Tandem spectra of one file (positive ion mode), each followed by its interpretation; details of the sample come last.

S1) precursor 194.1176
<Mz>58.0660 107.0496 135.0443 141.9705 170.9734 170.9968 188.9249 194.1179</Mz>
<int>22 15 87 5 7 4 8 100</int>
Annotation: Losses from the precursor: C3H9N to 135.0443. Main product ions: 135.0443 C8H7O2+, 107.0496 C7H7O+, 58.0660 C3H8N+. Ion C11H16NO2+, likely [M]+ of C11H16NO2; structure open. tR 27 s.
Structure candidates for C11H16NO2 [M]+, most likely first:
  (4-carboxyphenyl)methyl-trimethylazanium, C[N+](C)(C)Cc1ccc(C(=O)O)cc1: 0.57
  (3-carboxyphenyl)methyl-trimethylazanium, C[N+](C)(C)Cc1cccc(C(=O)O)c1: 0.06
  other: 0.37

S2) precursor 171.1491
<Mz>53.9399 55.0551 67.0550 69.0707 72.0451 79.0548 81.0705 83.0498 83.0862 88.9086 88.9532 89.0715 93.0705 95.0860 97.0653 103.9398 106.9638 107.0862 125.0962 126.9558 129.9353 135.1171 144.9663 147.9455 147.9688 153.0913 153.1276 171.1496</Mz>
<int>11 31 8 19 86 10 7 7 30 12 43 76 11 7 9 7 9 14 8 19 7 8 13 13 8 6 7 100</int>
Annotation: Assigned ions: 107.0862 C8H11+, 89.0715 C3H9N2O+, 83.0862 C6H11+, 72.0451 C3H6NO+, 69.0707 C5H9+, 55.0551 C4H7+. Ion C9H19N2O+, likely [M+H]+ of C9H18N2O; structure open. tR 29 s.
Structure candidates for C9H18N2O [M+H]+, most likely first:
  3-Cyclohexyl-1,1-dimethylurea, CN(C)C(=O)NC1CCCCC1: 0.27
  other: 0.73

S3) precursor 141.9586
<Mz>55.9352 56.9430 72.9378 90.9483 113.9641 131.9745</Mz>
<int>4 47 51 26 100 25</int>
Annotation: Reads as inorganic or metal-containing ion. tR 31 s.

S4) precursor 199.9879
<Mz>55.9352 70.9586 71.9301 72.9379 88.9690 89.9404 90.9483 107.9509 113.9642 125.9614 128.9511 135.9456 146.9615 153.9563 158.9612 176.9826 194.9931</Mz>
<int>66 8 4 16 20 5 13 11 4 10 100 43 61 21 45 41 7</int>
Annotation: Reads as inorganic or metal-containing ion. tR 25 s.

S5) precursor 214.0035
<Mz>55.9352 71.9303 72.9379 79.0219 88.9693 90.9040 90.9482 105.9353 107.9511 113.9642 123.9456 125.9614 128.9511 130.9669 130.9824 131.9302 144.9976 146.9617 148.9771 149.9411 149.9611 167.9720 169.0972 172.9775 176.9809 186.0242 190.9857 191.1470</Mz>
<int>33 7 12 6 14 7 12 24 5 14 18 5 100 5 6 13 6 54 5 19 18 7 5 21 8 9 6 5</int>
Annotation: Reads as inorganic or metal-containing ion. tR 28 s.

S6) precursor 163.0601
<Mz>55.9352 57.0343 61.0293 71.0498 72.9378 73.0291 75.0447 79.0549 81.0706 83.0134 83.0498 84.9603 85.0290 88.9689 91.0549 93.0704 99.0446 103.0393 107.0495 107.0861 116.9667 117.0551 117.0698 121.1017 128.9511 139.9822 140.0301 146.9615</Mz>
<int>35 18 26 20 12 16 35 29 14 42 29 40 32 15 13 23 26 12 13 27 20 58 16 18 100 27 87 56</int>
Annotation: Losses from the precursor: CH2O2 to 117.0551, C2H4O2 to 103.0393, CH2O2 + H2O to 99.0446. Peaks explained: 117.0551 C5H9O3+, 99.0446 C5H7O2+, 85.0290 C4H5O2+, 83.0498 C5H7O+, 83.0134 C4H3O2+, 75.0447 C3H7O2+. Tentative composition C6H11O5+. Much of the strong signal is not assigned to this ion. tR 24 s.

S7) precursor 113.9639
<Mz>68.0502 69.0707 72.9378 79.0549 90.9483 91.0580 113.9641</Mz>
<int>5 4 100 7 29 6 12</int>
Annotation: Likely iron adduct ion: FeC2H4NO+. tR 30 s.

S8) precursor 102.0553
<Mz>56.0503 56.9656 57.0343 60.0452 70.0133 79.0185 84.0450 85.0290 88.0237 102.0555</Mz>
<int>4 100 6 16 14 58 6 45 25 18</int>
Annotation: Losses from the precursor: NH3 to 85.0290, C2H2O to 60.0452. Fragments: 85.0290 C4H5O2+, 84.0450 C4H6NO+, 60.0452 C2H6NO+, 57.0343 C3H5O+, 56.0503 C3H6N+. Tentative composition C4H8NO2+. Much of the strong signal is not assigned to this ion. tR 25 s.

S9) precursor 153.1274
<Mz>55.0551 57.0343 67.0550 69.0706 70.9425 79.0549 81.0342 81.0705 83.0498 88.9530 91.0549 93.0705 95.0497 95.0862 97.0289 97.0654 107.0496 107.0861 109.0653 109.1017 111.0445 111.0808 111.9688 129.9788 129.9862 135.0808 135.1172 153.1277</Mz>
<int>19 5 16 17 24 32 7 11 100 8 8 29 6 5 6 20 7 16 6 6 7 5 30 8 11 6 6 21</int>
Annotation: Losses from the precursor: C2H6O to 107.0861, C4H8 to 97.0654. Main product ions: 97.0654 C6H9O+, 93.0705 C7H9+, 83.0498 C5H7O+, 79.0549 C6H7+. Tentatively 2,4-Decadienal, CCCCCC=CC=CC=O or a related isomer (C10H16O, [M+H]+). tR 24 s.
Structure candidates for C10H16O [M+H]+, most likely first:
  2,4-Decadienal, CCCCCC=CC=CC=O: 0.54
  dec-1-en-4-yn-3-ol, C=CC(O)C#CCCCCC: 0.07
  other: 0.39

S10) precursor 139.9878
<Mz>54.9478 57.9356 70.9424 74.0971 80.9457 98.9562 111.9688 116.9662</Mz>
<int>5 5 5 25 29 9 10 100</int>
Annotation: Reads as inorganic or metal-containing ion. tR 35 s.

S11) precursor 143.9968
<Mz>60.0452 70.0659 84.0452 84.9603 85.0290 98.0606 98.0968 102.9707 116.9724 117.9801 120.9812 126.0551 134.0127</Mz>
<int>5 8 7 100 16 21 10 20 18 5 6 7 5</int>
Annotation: Reads as inorganic or metal-containing ion. A better scan would help confirm this. tR 34 s.

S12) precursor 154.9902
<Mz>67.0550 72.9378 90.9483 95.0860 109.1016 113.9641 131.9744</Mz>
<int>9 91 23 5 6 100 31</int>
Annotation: Reads as inorganic or metal-containing ion. tR 26 s.

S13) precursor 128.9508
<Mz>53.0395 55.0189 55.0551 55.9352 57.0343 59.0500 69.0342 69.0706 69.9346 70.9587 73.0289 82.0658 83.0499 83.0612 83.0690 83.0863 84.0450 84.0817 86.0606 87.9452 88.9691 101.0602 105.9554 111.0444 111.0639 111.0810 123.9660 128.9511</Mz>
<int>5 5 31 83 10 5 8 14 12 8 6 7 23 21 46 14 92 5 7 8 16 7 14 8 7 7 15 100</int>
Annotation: Tentative composition C2H3Cl2O2+. Much of the strong signal is not assigned to this ion. tR 32 s.

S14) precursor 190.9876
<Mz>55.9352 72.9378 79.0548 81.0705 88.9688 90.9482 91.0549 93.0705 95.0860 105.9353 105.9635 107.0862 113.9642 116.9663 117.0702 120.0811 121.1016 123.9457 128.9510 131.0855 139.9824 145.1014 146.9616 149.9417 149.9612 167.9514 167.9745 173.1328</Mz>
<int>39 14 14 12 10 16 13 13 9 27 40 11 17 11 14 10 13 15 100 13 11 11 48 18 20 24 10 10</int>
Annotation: Reads as inorganic or metal-containing ion. tR 28 s.

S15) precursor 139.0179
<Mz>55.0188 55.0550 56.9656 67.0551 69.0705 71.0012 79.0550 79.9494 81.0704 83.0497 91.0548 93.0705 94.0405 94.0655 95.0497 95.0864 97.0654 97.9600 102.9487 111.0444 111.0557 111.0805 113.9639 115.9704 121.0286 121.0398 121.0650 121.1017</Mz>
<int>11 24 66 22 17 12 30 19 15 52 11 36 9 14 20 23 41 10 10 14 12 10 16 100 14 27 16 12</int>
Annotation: Fragments with one fitting formula: 55.0550 C4H7+. tR 34 s.

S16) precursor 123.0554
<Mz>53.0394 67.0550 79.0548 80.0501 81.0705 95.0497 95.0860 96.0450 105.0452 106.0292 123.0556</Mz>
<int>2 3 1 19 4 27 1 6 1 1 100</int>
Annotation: Losses from the precursor: HCN to 96.0450, HNCO to 80.0501. Peaks explained: 96.0450 C5H6NO+, 80.0501 C5H6N+, 67.0550 C5H7+, 53.0394 C4H5+. The ion is C6H7N2O+. tR 27 s.

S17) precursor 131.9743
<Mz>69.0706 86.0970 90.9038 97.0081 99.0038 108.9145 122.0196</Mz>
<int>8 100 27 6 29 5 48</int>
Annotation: Unknown. tR 24 s.

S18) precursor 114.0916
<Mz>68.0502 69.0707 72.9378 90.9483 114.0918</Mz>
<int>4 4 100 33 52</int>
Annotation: Main product ions: 69.0707 C5H9+, 68.0502 C4H6N+. Tentative composition C6H12NO+. Much of the strong signal is not assigned to this ion. tR 24 s.

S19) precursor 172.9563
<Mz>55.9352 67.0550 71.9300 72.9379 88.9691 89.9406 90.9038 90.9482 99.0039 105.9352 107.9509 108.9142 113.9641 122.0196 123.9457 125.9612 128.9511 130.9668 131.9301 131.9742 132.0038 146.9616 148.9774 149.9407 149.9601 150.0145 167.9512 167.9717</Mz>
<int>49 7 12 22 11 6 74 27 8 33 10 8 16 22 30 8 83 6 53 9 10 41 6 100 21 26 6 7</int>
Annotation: Reads as inorganic or metal-containing ion. tR 32 s.

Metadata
Instrument: Q Exactive Plus
Study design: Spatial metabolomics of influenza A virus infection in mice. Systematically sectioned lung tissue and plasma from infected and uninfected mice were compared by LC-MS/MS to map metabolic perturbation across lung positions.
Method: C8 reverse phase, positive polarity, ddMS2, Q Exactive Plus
Run type: blank
Study: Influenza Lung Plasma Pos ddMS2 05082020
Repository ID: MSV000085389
